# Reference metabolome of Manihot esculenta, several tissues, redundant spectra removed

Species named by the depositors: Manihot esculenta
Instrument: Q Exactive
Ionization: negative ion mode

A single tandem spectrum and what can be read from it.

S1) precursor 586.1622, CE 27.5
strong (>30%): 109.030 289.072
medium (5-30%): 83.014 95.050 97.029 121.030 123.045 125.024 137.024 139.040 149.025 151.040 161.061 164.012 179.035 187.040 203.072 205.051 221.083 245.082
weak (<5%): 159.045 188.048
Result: By mass alone: 139.040 C7H7O3-, 125.024 C6H5O3-, 123.045 C7H7O2-, 109.030 C6H5O2-, 97.029 C5H5O2-, 95.050 C6H7O-, 83.014 C4H3O2-. Ranked ion formulas (unconfirmed): C32H29NO8P- (score 0.10, explains 100%). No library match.
